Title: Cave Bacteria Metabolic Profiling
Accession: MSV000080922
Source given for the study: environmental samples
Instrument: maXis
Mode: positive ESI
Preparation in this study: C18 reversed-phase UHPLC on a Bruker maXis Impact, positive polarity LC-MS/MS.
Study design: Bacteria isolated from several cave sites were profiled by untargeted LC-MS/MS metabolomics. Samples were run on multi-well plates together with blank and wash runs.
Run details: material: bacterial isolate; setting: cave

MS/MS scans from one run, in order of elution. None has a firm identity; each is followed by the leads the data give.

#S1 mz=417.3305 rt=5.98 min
  85.0286 : 5 C4H5O2+
  91.0546 : 6 C7H7+
  92.0550 : 5
  105.0730 : 6
  107.0857 : 14 C8H11+
  114.0524 : 12
  119.0853 : 100 C9H11+
  120.0621 : 6
  120.0890 : 20
  129.0563 : 8 C6H9O3+
  131.0810 : 33 C5H11N2O2+
  132.0654 : 7 C5H10NO3+
  133.0658 : 6 C9H9O+
  135.0800 : 27 C9H11O+
  136.0896 : 9
  139.8266 : 5
  154.1467 : 5
  361.2127 : 5
ID: Ion formula probably C22H45N2O5+. This scan alone may not settle the call.

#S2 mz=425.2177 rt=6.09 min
  120.0848 : 9
  152.0930 : 9 C5H14NO4+
  167.0554 : 17 C6H7N4O2+
  171.1224 : 9 C7H15N4O+
  176.0958 : 10
  185.0719 : 32 C11H9N2O+
  186.1223 : 9 C8H16N3O2+
  195.0517 : 15 C7H7N4O3+
  213.0665 : 12 C12H9N2O2+
  214.0722 : 14
  245.1657 : 9 C15H21N2O+
  248.1095 : 9 C17H14NO+
  262.1342 : 12 C17H16N3+
  265.1137 : 11
  266.1272 : 25 C16H16N3O+
  267.1321 : 11
  280.1456 : 100 C17H18N3O+
  298.1813 : 9 C19H24NO2+
ID: Likely formula C23H28N4O4 ([M+H]+, ion C23H29N4O4+). This scan alone may not settle the call.
Candidates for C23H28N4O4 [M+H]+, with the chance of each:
  0.20 CC(C)CC(NC(=O)c1cc2c(cn1)[nH]c1ccccc12)C(=O)NC(C(=O)O)C(C)C
  0.17 CCC(C)C(NC(=O)c1cc2c(cn1)[nH]c1ccccc12)C(=O)NC(C(=O)O)C(C)C
  0.63 not listed

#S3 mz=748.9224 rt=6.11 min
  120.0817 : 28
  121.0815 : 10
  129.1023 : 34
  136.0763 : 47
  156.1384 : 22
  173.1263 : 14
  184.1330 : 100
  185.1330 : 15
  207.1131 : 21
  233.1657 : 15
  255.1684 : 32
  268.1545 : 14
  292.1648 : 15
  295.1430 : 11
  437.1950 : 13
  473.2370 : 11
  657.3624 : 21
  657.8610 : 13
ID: Losses from the precursor: C3H9NO2 to 657.8610.

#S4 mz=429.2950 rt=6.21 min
  95.0853 : 19 C7H11+
  106.0498 : 52 C3H8NO3+
  116.0350 : 22 C4H6NO3+
  133.1011 : 11 C10H13+
  145.0609 : 100 C5H9N2O3+
  146.0651 : 11
  147.1145 : 18 C6H15N2O2+
  151.1493 : 8 C11H19+
  155.0100 : 21 C5H3N2O4+
  163.0726 : 10 C5H11N2O4+
  175.1516 : 12
  231.2071 : 10 C12H27N2O2+
  249.2221 : 13 C17H29O+
  278.2480 : 61 C18H32NO+
  279.2495 : 17
  296.2573 : 34 C18H34NO2+
  324.2507 : 9 C19H34NO3+
  411.2793 : 9
ID: Likely formula C22H40N2O6 ([M+H]+, ion C22H41N2O6+).

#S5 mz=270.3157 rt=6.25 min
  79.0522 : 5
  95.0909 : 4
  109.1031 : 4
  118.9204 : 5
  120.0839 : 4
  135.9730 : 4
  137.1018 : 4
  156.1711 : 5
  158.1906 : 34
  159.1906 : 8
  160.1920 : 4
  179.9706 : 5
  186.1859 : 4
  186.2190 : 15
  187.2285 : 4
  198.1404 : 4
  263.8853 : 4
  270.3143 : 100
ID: Ion formula probably C18H40N+.

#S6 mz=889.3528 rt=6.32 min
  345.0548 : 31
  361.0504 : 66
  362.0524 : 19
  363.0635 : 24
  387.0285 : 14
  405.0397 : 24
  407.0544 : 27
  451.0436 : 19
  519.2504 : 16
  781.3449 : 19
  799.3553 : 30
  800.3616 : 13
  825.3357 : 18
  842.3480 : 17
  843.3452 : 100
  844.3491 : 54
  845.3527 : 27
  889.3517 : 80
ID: Losses from the precursor: CH2O2 to 843.3452, CH2O2 + H2O to 825.3357.

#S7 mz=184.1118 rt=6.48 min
  86.1006 : 10
  93.0557 : 38
  97.9712 : 9
  106.0647 : 60 C7H8N+ (loss of C6H6)
  107.0730 : 100
  108.0742 : 20
  112.0861 : 8
  113.9668 : 9
  115.0559 : 8 C9H7+ (loss of C4H7N)
  116.9728 : 10
  118.9214 : 8
  123.0932 : 8
  142.0804 : 9
  152.0625 : 8
  168.0792 : 31 C12H10N+ (loss of CH4)
  169.0879 : 43
  170.0899 : 24
  184.1106 : 27 C13H14N+ precursor
ID: Likely formula C13H13N ([M+H]+, ion C13H14N+). This scan alone may not settle the call.

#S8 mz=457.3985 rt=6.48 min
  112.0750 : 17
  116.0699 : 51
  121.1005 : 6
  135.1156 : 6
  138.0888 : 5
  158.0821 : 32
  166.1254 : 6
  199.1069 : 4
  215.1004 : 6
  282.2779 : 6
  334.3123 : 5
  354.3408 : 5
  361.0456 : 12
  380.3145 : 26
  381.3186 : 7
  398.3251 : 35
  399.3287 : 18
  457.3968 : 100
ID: Losses from the precursor: C3H9N to 398.3251. By mass alone: 116.0699 C5H10NO2+. Candidate ion formulas, none certain: C26H53N2O4+ 0.24.

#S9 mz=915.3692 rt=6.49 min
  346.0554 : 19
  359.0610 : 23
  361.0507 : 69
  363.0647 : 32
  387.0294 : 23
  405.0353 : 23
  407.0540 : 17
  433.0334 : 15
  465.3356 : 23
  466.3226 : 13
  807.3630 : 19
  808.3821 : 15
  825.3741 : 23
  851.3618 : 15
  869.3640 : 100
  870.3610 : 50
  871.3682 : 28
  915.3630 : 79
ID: Losses from the precursor: CH2O2 to 869.3640, CH2O2 + H2O to 851.3618.

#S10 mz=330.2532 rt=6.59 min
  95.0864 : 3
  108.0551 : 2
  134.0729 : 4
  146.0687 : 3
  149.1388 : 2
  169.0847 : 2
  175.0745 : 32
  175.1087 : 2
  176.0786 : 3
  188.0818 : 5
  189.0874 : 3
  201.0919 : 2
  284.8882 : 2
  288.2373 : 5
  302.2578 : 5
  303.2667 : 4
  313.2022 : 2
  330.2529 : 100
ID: Losses from the precursor: CO to 302.2578. By mass alone: 95.0864 C7H11+. Candidate ion formulas, none certain: C20H32N3O+ 0.19.

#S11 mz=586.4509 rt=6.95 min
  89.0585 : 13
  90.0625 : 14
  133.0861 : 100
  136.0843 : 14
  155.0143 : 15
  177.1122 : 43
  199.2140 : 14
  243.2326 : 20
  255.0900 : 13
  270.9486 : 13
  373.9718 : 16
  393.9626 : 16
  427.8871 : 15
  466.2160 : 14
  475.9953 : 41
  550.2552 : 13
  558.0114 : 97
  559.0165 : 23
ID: Ion formula probably C29H64NO10+. This scan alone may not settle the call. Some main peaks are unassigned, so the spectrum may be mixed.

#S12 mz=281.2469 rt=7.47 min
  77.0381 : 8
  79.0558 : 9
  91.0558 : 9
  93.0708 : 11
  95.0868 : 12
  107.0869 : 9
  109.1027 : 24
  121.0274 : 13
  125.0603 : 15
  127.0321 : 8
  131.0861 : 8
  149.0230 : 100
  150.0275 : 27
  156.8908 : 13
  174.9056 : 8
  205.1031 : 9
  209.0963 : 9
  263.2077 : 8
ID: Ion formula probably C18H33O2+. This scan alone may not settle the call. Some main peaks are unassigned, so the spectrum may be mixed.

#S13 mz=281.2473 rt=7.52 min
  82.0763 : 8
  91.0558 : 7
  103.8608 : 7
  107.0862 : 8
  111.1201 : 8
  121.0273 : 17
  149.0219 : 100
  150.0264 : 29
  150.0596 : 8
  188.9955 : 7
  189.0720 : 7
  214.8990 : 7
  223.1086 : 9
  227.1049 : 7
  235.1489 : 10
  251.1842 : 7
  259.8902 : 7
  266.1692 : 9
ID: Ion formula probably C18H33O2+. This scan alone may not settle the call. Some main peaks are unassigned, so the spectrum may be mixed.

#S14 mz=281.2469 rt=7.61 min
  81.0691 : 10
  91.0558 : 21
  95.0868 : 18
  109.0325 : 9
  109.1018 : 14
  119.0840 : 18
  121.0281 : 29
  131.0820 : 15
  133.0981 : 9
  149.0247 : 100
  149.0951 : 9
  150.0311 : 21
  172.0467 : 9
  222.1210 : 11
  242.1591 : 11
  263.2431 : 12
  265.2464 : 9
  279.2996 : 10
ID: Ion formula probably C18H33O2+. This scan alone may not settle the call. Some main peaks are unassigned, so the spectrum may be mixed.

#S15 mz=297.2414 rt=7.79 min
  81.0701 : 13 C6H9+
  95.0861 : 20 C7H11+
  97.0297 : 17 C5H5O2+
  107.0839 : 8 C8H11+
  109.1016 : 11 C8H13+
  121.1016 : 9 C9H13+
  123.1138 : 10
  124.0835 : 9
  139.0753 : 28 C8H11O2+
  141.0910 : 9 C8H13O2+
  149.1389 : 9
  153.0911 : 12 C9H13O2+
  155.1072 : 20 C9H15O2+
  169.1214 : 9 C10H17O2+
  183.1412 : 10
  197.1520 : 9 C12H21O2+
  238.2164 : 16
  295.2619 : 100
ID: Ion formula probably C18H33O3+.
